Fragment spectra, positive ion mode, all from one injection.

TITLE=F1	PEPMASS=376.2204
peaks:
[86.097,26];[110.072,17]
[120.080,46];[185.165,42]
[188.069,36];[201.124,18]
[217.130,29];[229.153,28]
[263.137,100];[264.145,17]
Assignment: Fragment formulas: 229.153 C11H21N2O3+, 188.069 C11H10NO2+, 185.165 C10H21N2O+, 120.080 C8H10N+, 86.097 C5H12N+. Likely formula C20H29N3O4 ([M+H]+, ion C20H30N3O4+). Observed at 3.7 min.
Structure candidates for C20H29N3O4 [M+H]+, most likely first: Leu-Pro-Phe, CC(C)CC(N)C(=O)N1CCCC1C(=O)NC(Cc1ccccc1)C(=O)O, p=0.16; CC(C)CC(N)C(=O)N1CCC(C(=O)NC(C(=O)O)c2ccccc2)CC1, p=0.13; Leu-Phe-Pro, CC(C)CC(N)C(=O)NC(Cc1ccccc1)C(=O)N1CCCC1C(=O)O, p=0.06; Phe-Pro-Ile, CCC(C)C(NC(=O)C1CCCN1C(=O)C(N)Cc1ccccc1)C(=O)O, p=0.05; Ile-Pro-Phe, CCC(C)C(N)C(=O)N1CCCC1C(=O)NC(Cc1ccccc1)C(=O)O, p=0.05; other, p=0.55

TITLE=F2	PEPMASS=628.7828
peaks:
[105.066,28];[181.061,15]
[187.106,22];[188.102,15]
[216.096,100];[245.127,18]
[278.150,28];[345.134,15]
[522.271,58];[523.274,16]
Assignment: By mass alone: 105.066 C3H9N2O2+. Observed at 3.7 min.

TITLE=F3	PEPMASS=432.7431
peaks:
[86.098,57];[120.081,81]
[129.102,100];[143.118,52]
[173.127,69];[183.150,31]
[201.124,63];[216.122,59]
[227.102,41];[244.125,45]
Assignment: By mass alone: 143.118 C7H15N2O+, 120.081 C8H10N+. Observed at 3.7 min.

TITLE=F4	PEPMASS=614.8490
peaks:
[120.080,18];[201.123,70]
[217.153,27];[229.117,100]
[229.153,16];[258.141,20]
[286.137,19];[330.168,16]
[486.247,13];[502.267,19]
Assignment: By mass alone: 120.080 C8H10N+. Observed at 3.7 min.

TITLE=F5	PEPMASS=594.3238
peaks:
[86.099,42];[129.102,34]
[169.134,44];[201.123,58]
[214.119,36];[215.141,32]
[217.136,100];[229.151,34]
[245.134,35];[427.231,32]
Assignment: Unassigned. Observed at 3.7 min.

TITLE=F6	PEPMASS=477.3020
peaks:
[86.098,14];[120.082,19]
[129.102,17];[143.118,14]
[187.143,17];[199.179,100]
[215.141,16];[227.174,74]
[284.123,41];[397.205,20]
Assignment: By mass alone: 143.118 C7H15N2O+. Observed at 3.7 min.

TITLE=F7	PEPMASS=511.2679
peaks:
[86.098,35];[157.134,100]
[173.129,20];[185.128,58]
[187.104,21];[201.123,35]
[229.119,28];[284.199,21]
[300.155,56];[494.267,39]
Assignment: No annotation. Observed at 3.7 min.

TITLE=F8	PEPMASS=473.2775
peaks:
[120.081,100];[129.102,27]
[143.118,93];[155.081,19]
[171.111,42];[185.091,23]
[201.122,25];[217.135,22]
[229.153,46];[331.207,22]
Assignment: By mass alone: 155.081 C7H11N2O2+, 143.118 C7H15N2O+, 120.081 C8H10N+. Observed at 3.7 min.

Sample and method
Source: Mus musculus
Acquired on: maXis 4G
Extract: methanol-water (7:3)
Material: jejunum
Treatment: vehicle
Study: Bile acids gavage experiment
MassIVE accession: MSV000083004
